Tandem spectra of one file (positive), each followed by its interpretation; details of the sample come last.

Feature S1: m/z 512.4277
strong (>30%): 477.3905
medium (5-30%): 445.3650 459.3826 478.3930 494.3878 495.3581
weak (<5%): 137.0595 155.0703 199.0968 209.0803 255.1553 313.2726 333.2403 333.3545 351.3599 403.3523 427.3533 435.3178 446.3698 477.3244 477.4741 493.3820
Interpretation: Ranked ion formulas (unconfirmed): C30H58NO5+, score 0.37. Losses from the precursor: H2O + NH3 to 477.3905. Observed at 848 s.

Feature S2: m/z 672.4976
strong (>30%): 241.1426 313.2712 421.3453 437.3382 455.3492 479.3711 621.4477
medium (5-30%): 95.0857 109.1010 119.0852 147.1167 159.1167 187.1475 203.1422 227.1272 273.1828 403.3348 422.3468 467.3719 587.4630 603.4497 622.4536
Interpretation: Ranked ion formulas (unconfirmed): C37H71NO7P+, score 0.32; C44H66NO4+, score 0.12. Observed at 850 s.

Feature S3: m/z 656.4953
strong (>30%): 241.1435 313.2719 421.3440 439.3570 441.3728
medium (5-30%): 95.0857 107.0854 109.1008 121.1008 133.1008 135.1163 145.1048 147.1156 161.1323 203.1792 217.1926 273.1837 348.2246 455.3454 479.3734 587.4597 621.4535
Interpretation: Losses from the precursor: H2O + NH3 to 621.4535. Observed at 870 s.

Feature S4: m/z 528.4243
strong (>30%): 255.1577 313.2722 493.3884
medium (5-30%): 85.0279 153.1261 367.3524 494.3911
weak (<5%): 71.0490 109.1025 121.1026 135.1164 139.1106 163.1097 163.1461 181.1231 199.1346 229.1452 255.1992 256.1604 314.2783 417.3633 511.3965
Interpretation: Best ion formula, uncertain: C30H58NO6+. Observed at 847 s.
Assigned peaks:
  511.3965 C30H55O6+ (NH3 lost)
  493.3884 C30H53O5+ (H2O + NH3 lost)
  367.3524 C24H47O2+ (C6H11NO4 lost)
  313.2722 C19H37O3+
  255.1577 C14H23O4+
  181.1231 C11H17O2+
  153.1261 C10H17O+
  85.0279 C4H5O2+

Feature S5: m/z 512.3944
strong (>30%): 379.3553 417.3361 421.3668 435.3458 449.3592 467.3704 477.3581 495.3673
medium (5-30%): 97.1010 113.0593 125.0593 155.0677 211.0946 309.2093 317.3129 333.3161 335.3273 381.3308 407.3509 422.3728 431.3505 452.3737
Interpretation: Likely formula C29H50O6 ([M+NH4]+, ion C29H54NO6+). This scan alone may not settle the call. Confidence 0.80. Observed at 857 s.
Assigned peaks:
  495.3673 C29H51O6+ (NH3 lost)
  477.3581 C29H49O5+ (H2O + NH3 lost)
  467.3704 C28H51O5+ (CH3NO lost)
  452.3737 C27H50NO4+ (C2H4O2 lost)
  449.3592 C28H49O4+ (CH5NO2 lost)
  435.3458 C27H47O4+ (C2H7NO2 lost)
  431.3505 C28H47O3+ (CH7NO3 lost)
  421.3668 C27H49O3+ (C2H5NO3 lost)
  417.3361 C27H45O3+ (C2H9NO3 lost)
  407.3509 C26H47O3+ (C3H7NO3 lost)
  379.3553 C25H47O2+ (C4H7NO4 lost)
  335.3273 C23H43O+ (C6H11NO5 lost)
  333.3161 C23H41O+ (C6H13NO5 lost)
  211.0946 C11H15O4+
  125.0593 C7H9O2+
  113.0593 C6H9O2+
  97.1010 C7H13+

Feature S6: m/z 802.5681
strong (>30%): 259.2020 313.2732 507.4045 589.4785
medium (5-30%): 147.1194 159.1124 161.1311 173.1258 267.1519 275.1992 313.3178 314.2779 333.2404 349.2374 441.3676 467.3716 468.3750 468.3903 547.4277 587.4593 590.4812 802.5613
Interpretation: Unknown. Observed at 848 s.

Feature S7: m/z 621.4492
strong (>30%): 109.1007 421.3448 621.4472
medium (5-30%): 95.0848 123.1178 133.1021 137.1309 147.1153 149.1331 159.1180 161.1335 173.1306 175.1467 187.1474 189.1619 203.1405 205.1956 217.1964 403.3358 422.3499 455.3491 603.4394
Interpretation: Ranked ion formulas (unconfirmed): C40H61O5+, score 0.52; C35H61N2O7+, score 0.12. Top candidate: [M+H]+ of C40H60O5. If C40H61O5+: fragments: 603.4394 C40H59O4+, 455.3491 C30H47O3+, 421.3448 C30H45O+, 403.3358 C30H43+, 217.1964 C16H25+, 205.1956 C15H25+, 203.1405 C14H19O+, 187.1474 C14H19+, 175.1467 C13H19+, 173.1306 C13H17+, 159.1180 C12H15+, 147.1153 C11H15+, 137.1309 C10H17+, 133.1021 C10H13+, 109.1007 C8H13+, 95.0848 C7H11+. Observed at 849 s.

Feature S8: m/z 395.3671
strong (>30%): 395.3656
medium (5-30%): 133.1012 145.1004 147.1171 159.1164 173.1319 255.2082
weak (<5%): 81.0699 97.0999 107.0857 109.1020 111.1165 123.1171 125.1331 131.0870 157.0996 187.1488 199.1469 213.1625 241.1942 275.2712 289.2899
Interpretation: Best ion formula, uncertain: C29H47+. Likely class: Steroids and steroid derivatives. Confidence 0.88. Observed at 872 s.
Possible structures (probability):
  0.19 Ikshusterol, CCC(CCC(C)C1CCC2C3C(O)C=C4CC(O)CCC4(C)C3CCC12C)C(C)C as [M+H-2H2O]+
  0.04 Stigmast-4-ene-3,6-diol, CCC(CCC(C)C1CCC2C3CC(O)C4=CC(O)CCC4(C)C3CCC12C)C(C)C as [M+H-2H2O]+
  0.04 CCC(CCC(C)C1CCC2C3C=CC4=CC=CCC4(C)C3CCC12C)C(C)C as [M+H]+
  0.73 none of these
Assigned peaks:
  395.3656 C29H47+ precursor
  289.2899 C21H37+ (C8H10 lost)
  275.2712 C20H35+ (C9H12 lost)
  255.2082 C19H27+ (C10H20 lost)
  241.1942 C18H25+ (C11H22 lost)
  213.1625 C16H21+ (C13H26 lost)
  199.1469 C15H19+ (C14H28 lost)
  187.1488 C14H19+
  173.1319 C13H17+
  159.1164 C12H15+
  157.0996 C12H13+
  147.1171 C11H15+
  145.1004 C11H13+
  133.1012 C10H13+
  131.0870 C10H11+
  125.1331 C9H17+
  111.1165 C8H15+
  109.1020 C8H13+
  107.0857 C8H11+
  97.0999 C7H13+
  81.0699 C6H9+

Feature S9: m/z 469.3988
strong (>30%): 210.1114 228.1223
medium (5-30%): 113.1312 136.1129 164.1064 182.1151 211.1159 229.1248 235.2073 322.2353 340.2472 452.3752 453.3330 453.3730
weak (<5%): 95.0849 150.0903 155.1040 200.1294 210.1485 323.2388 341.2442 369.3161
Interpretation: Likely formula C27H49NO4 ([M+NH4]+, ion C27H53N2O4+). Confidence 0.75. Observed at 863 s.
Assigned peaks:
  453.3730 C26H49N2O4+ (CH4 lost)
  452.3752 C27H50NO4+ (NH3 lost)
  369.3161 C26H41O+ (CH12N2O3 lost)
  340.2472 C19H34NO4+ (C8H19N lost)
  235.2073 C16H27O+
  228.1223 C11H18NO4+
  210.1114 C11H16NO3+
  182.1151 C10H16NO2+
  164.1064 C10H14NO+
  136.1129 C9H14N+
  113.1312 C8H17+

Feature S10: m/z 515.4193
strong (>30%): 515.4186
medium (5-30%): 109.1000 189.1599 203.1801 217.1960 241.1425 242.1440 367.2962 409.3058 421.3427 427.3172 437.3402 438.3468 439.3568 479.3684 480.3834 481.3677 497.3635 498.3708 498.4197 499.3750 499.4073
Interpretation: Best ion formula, uncertain: C32H55N2O3+. This ion alone may not settle the call. Confidence 0.75. Observed at 856 s.
Assigned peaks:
  515.4186 C32H55N2O3+ precursor
  480.3834 C32H50NO2+ (H2O + NH3 lost)
  439.3568 C30H47O2+ (C2H8N2O lost)
  437.3402 C30H45O2+ (C2H10N2O lost)
  427.3172 C28H43O3+ (C4H12N2 lost)
  217.1960 C16H25+
  109.1000 C8H13+

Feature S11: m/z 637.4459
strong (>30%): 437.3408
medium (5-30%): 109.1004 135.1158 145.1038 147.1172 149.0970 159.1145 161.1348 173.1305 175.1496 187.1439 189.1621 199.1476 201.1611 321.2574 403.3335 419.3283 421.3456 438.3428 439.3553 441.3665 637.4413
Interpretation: Best ion formula, uncertain: C40H61O6+. Confidence 0.78. Observed at 849 s.
Possible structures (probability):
  0.29 CC=C(C)C(=O)OC1C(OC(=O)C(C)=CC)C2(CO)C(O)CC3(C)C(=CCC4C5(C)CCC(O)C(C)(C)C5CCC43C)C2CC1(C)C as [M+H-H2O]+
  0.12 CC=C1COC(C=C(C)C(=O)OC2CC3(C(=O)O)CCC4(C)C(=CCC5C6(C)CCC(O)C(C)(C)C6CCC54C)C3CC2(C)C)C1 as [M+H]+
  0.04 C=C(C)C1CCC2(C(=O)OCC=CC=CC)CCC3(C)C(CCC4C5(C)CCC(OC(C)=O)C(C)(COC(C)=O)C5CCC43C)C12 as [M+H]+
  0.55 none of these
Assigned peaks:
  637.4413 C40H61O6+ precursor
  439.3553 C30H47O2+ (C10H14O4 lost)
  437.3408 C30H45O2+
  421.3456 C30H45O+
  419.3283 C30H43O+
  403.3335 C30H43+
  321.2574 C24H33+
  201.1611 C15H21+
  199.1476 C15H19+
  175.1496 C13H19+
  173.1305 C13H17+
  149.0970 C10H13O+
  147.1172 C11H15+
  109.1004 C8H13+

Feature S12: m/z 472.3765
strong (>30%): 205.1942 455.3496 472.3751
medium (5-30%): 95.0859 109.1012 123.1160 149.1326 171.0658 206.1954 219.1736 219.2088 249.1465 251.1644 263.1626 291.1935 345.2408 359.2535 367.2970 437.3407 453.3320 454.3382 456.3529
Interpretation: Ranked ion formulas (unconfirmed): C30H50NO3+, score 0.62; C25H50N3O5+, score 0.35. If C30H50NO3+: main product ions: 455.3496 C30H47O3+, 437.3407 C30H45O2+, 367.2970 C26H39O+, 359.2535 C23H35O3+, 345.2408 C22H33O3+, 291.1935 C18H27O3+, 263.1626 C16H23O3+, 251.1644 C15H23O3+, 249.1465 C15H21O3+, 219.2088 C16H27+, 219.1736 C15H23O+, 205.1942 C15H25+, 109.1012 C8H13+, 95.0859 C7H11+. Losses from the precursor: NH3 to 455.3496, H2O + NH3 to 437.3407. Observed at 860 s.

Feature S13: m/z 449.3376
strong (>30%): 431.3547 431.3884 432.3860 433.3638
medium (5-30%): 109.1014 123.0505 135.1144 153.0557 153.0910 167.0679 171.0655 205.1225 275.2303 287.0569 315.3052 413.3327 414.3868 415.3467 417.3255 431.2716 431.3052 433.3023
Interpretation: Ion formula C29H46NaO2+; adduct and structure open. This ion alone may not settle the call. Much of the strong signal is not assigned to this ion. Observed at 861 s.

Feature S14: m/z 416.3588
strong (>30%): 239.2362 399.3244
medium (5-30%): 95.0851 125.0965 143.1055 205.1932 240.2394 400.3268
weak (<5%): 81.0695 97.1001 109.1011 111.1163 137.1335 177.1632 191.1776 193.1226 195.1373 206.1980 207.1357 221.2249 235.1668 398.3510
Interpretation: Ranked ion formulas (unconfirmed): C26H46N3O+, score 0.53. Top candidate: [M+H]+ of C26H45N3O. If C26H46N3O+: fragment formulas: 239.2362 C16H31O+, 205.1932 C15H25+, 125.0965 C8H13O+, 109.1011 C8H13+, 95.0851 C7H11+. Observed at 868 s.

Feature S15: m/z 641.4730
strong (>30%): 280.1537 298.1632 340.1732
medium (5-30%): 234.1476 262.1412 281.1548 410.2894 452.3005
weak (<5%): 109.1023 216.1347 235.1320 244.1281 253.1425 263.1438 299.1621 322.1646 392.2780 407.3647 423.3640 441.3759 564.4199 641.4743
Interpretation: Best ion formula, uncertain: C35H65N2O8+. Confidence 0.53. Observed at 859 s.
Assigned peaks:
  641.4743 C35H65N2O8+ precursor
  452.3005 C25H42NO6+ (C10H23NO2 lost)
  410.2894 C23H40NO5+
  340.1732 C17H26NO6+
  298.1632 C15H24NO5+
  280.1537 C15H22NO4+
  262.1412 C15H20NO3+
  234.1476 C14H20NO2+

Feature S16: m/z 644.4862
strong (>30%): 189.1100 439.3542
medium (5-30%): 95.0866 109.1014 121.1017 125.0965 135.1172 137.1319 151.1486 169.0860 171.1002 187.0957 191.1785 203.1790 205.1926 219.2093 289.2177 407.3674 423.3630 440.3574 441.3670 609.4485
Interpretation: Ranked ion formulas (unconfirmed): C39H66NO6+, score 0.50. If C39H66NO6+: assigned ions: 609.4485 C39H61O5+, 441.3670 C30H49O2+, 439.3542 C30H47O2+, 423.3630 C30H47O+, 407.3674 C30H47+, 289.2177 C19H29O2+, 219.2093 C16H27+, 205.1926 C15H25+, 189.1100 C9H17O4+, 187.0957 C9H15O4+, 171.1002 C9H15O3+, 169.0860 C9H13O3+, 151.1486 C11H19+, 137.1319 C10H17+, 125.0965 C8H13O+, 109.1014 C8H13+, 95.0866 C7H11+. Losses from the precursor: H2O + NH3 to 609.4485. Observed at 849 s.

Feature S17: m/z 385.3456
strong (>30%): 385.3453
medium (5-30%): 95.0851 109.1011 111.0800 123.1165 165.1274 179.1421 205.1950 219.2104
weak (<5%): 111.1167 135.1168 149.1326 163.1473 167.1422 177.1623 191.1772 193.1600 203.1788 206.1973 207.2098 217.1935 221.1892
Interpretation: Likely formula C27H44O ([M+H]+, ion C27H45O+). Confidence 0.85. Observed at 847 s.
Assigned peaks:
  385.3453 C27H45O+ precursor
  221.1892 C15H25O+ (C12H20 lost)
  219.2104 C16H27+ (C11H18O lost)
  217.1935 C16H25+ (C11H20O lost)
  207.2098 C15H27+ (C12H18O lost)
  205.1950 C15H25+ (C12H20O lost)
  193.1600 C13H21O+ (C14H24 lost)
  179.1421 C12H19O+
  177.1623 C13H21+
  167.1422 C11H19O+
  165.1274 C11H17O+
  111.1167 C8H15+
  111.0800 C7H11O+
  109.1011 C8H13+
  95.0851 C7H11+

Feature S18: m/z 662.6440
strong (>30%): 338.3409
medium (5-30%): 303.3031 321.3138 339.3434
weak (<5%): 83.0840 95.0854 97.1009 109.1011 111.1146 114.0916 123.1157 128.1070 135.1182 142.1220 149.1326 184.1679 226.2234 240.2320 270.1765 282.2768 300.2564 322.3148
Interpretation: Ranked ion formulas (unconfirmed): C43H84NO3+, score 0.71. If C43H84NO3+: assigned ions: 338.3409 C22H44NO+, 321.3138 C22H41O+, 303.3031 C22H39+. Observed at 854 s.

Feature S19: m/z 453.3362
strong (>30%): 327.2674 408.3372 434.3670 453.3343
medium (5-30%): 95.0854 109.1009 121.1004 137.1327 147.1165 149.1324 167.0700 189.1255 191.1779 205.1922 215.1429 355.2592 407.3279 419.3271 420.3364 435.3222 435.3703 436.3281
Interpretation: Ion formula C30H45O3+; adduct and structure open. This scan alone may not settle the call. Confidence 0.93. Observed at 856 s.
Assigned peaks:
  453.3343 C30H45O3+ precursor
  435.3222 C30H43O2+ (H2O lost)
  407.3279 C29H43O+ (CH2O2 lost)
  355.2592 C24H35O2+ (C6H10O lost)
  327.2674 C23H35O+ (C7H10O2 lost)
  215.1429 C15H19O+
  189.1255 C13H17O+
  167.0700 C9H11O3+
  147.1165 C11H15+
  137.1327 C10H17+
  109.1009 C8H13+
  95.0854 C7H11+

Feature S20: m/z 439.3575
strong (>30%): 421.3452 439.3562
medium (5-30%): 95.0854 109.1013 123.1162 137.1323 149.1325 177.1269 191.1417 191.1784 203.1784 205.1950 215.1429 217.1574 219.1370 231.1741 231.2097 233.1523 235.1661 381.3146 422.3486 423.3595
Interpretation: Likely formula C30H46O2 ([M+H]+, ion C30H47O2+). Confidence 0.87. Observed at 852 s.
Assigned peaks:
  439.3562 C30H47O2+ precursor
  421.3452 C30H45O+ (H2O lost)
  381.3146 C27H41O+ (C3H6O lost)
  235.1661 C15H23O2+
  233.1523 C15H21O2+
  231.2097 C17H27+
  231.1741 C16H23O+
  219.1370 C14H19O2+
  217.1574 C15H21O+
  215.1429 C15H19O+
  205.1950 C15H25+
  191.1417 C13H19O+
  177.1269 C12H17O+
  137.1323 C10H17+
  109.1013 C8H13+
  95.0854 C7H11+

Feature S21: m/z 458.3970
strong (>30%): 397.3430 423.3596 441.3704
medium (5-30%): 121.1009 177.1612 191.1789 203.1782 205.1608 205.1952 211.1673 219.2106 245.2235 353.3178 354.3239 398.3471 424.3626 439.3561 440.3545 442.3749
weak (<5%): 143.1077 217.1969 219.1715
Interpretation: Likely formula C30H48O2 ([M+NH4]+, ion C30H52NO2+). This scan alone may not settle the call. Confidence 0.92. Observed at 865 s.
Assigned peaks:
  441.3704 C30H49O2+ (NH3 lost)
  423.3596 C30H47O+ (H2O + NH3 lost)
  397.3430 C28H45O+ (C2H7NO lost)
  353.3178 C26H41+ (C4H11NO2 lost)
  245.2235 C18H29+
  219.2106 C16H27+
  219.1715 C15H23O+
  217.1969 C16H25+
  211.1673 C13H23O2+
  205.1952 C15H25+
  143.1077 C8H15O2+

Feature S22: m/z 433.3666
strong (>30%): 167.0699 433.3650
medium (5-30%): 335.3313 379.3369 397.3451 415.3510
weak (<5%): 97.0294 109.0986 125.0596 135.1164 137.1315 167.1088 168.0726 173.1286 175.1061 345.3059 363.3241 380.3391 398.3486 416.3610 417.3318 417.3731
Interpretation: Likely formula C28H48O3 ([M+H]+, ion C28H49O3+). Confidence 0.81. Observed at 855 s.
Assigned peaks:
  433.3650 C28H49O3+ precursor
  417.3318 C27H45O3+ (CH4 lost)
  397.3451 C28H45O+ (2 H2O lost)
  379.3369 C28H43+ (3 H2O lost)
  363.3241 C24H43O2+ (C4H6O lost)
  335.3313 C23H43O+ (C5H6O2 lost)
  167.0699 C9H11O3+
  137.1315 C10H17+
  125.0596 C7H9O2+
  97.0294 C5H5O2+

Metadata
Source given for the study: eudicotyledons
Acquired on: Maxis II q-TOF
Preparation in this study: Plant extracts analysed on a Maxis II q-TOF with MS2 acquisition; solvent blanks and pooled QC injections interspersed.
Study: Various plant parts
